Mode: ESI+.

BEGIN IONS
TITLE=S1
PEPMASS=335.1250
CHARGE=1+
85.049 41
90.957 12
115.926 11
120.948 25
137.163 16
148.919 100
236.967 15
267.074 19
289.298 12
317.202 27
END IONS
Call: Formula: undetermined. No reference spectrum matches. Retention 3.2 min.

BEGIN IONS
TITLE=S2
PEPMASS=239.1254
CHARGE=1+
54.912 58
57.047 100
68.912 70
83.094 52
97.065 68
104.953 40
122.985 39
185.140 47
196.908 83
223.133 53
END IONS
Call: Formula: undetermined. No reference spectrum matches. Retention 3.0 min.

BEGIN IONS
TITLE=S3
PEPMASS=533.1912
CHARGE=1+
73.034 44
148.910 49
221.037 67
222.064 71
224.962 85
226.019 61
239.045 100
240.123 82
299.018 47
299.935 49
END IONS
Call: Formula: undetermined. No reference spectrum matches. Retention 2.9 min.

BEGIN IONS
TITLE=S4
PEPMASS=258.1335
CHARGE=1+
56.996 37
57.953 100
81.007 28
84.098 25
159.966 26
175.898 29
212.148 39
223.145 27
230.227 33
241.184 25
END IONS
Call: Formula: undetermined. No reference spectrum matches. Retention 3.1 min.

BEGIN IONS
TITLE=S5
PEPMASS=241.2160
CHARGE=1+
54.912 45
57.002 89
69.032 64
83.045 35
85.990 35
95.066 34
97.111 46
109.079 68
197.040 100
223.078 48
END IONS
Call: Formula: undetermined. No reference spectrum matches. Retention 2.9 min.

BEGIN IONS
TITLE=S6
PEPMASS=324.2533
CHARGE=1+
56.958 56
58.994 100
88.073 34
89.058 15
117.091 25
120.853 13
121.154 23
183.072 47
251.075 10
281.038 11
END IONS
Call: Best ion formula, uncertain: C19H34NO3+. Much of the strong signal is not assigned to this ion. Retention 3.0 min.

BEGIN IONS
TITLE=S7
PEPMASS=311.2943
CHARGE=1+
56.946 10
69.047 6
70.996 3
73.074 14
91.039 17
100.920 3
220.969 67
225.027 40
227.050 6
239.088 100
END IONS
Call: Best ion formula, uncertain: C20H39O2+. Much of the strong signal is not assigned to this ion. Retention 2.8 min.

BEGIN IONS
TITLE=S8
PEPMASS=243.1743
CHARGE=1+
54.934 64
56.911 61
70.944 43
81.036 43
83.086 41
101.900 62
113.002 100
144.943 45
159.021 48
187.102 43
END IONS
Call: Formula: undetermined. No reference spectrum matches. Retention 2.9 min.

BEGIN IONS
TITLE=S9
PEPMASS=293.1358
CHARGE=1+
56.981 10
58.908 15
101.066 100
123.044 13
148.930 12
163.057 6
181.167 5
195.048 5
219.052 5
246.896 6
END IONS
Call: Best ion formula, uncertain: C14H22NaO5+. Another ion of the same compound would help confirm this. Much of the strong signal is not assigned to this ion. Retention 3.1 min.

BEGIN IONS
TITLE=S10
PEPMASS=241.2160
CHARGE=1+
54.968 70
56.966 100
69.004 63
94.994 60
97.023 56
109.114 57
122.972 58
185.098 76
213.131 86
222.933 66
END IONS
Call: Formula: undetermined. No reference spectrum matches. Retention 3.2 min.

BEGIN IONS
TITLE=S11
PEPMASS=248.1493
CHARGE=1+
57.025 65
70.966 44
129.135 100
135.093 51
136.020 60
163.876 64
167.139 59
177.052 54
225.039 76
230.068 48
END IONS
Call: Formula: undetermined. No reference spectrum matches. Retention 3.0 min.

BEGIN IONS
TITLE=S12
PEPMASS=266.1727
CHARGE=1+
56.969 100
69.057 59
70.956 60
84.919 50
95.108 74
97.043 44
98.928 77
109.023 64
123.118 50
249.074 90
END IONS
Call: Best ion formula, uncertain: C13H25NNaO3+. Another ion of the same compound would help confirm this. Much of the strong signal is not assigned to this ion. Retention 3.0 min.

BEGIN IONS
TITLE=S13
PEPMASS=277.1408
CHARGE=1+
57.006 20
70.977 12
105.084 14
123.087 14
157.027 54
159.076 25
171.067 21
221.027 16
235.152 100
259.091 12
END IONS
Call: Formula: undetermined. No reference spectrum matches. Retention 3.2 min.

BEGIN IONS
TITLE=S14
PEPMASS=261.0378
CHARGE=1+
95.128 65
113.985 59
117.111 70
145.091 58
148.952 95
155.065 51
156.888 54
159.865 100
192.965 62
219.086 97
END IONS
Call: Formula: undetermined. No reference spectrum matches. Retention 3.2 min.

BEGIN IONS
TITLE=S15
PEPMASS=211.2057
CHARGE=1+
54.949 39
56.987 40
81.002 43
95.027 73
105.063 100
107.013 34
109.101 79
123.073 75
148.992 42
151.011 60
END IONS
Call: Best ion formula, uncertain: C14H27O+. Much of the strong signal is not assigned to this ion. Retention 3.0 min.

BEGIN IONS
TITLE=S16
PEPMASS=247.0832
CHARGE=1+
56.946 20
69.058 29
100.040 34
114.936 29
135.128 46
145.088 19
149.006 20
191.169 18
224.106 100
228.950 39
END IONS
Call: Formula: undetermined. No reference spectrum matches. Retention 2.8 min.

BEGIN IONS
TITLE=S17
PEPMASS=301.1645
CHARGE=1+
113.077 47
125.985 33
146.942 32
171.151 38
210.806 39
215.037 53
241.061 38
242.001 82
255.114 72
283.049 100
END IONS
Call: Formula: undetermined. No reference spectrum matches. Retention 3.2 min.

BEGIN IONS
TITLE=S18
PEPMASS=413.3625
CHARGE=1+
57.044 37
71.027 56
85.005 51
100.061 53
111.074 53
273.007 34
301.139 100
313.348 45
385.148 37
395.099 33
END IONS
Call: Formula: undetermined. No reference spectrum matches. Retention 2.8 min.

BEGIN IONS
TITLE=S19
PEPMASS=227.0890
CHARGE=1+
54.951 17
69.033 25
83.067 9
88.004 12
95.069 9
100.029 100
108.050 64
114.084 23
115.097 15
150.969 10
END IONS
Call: Formula: undetermined. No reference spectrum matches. Retention 2.9 min.

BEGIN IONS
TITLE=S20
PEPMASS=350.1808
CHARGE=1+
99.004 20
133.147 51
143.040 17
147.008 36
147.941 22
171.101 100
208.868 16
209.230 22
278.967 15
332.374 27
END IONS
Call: Best ion formula, uncertain: C15H28NO8+. Much of the strong signal is not assigned to this ion. Retention 3.1 min.

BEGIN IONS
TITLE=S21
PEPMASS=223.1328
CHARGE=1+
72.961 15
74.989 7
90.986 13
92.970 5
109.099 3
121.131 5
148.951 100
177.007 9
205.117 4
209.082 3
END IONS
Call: Best ion formula, uncertain: C13H19O3+. The call may need more than this one scan. Much of the strong signal is not assigned to this ion. Retention 3.0 min.

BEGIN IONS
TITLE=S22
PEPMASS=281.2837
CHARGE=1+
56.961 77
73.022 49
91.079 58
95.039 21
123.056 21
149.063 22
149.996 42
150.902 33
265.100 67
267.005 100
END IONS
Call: Formula: undetermined. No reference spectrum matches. Retention 2.9 min.

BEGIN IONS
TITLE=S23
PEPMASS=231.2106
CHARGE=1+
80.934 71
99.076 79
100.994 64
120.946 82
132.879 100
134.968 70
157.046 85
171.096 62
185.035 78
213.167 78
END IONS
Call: Formula: undetermined. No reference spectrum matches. Retention 3.1 min.

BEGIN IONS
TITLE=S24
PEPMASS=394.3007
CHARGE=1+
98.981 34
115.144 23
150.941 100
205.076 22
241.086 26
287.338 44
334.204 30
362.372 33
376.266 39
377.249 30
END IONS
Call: Formula: undetermined. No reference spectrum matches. Retention 3.2 min.

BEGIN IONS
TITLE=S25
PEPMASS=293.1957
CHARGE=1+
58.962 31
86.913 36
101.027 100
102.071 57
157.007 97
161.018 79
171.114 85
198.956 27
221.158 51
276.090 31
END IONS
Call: Formula: undetermined. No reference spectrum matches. Retention 2.8 min.

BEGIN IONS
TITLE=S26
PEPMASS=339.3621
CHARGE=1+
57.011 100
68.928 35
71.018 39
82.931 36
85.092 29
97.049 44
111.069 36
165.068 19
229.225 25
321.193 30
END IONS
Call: Formula: undetermined. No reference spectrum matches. Retention 2.9 min.

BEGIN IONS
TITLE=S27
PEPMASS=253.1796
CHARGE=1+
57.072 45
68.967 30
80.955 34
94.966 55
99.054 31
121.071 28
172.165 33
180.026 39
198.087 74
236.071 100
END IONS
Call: Best ion formula, uncertain: C15H25O3+. A better scan would help confirm this. Much of the strong signal is not assigned to this ion. Retention 2.9 min.

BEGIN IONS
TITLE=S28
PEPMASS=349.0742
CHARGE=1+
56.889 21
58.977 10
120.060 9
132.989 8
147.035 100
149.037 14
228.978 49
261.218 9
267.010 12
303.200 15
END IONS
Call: Formula: undetermined. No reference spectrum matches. Retention 2.9 min.

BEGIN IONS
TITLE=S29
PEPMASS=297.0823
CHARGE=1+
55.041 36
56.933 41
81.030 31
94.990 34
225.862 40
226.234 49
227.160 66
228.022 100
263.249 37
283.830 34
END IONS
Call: Formula: undetermined. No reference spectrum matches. Retention 3.2 min.

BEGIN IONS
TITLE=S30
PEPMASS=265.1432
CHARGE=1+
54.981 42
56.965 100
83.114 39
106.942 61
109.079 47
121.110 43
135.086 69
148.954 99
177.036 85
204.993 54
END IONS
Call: Best ion formula, uncertain: C15H21O4+. Much of the strong signal is not assigned to this ion. Retention 3.0 min.

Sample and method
Sample origin: Homo sapiens
Mass spectrometer: Orbitrap Eclipse
Material: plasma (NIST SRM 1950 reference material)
Method: MS/MS in quadrupole linear ion trap
Dataset: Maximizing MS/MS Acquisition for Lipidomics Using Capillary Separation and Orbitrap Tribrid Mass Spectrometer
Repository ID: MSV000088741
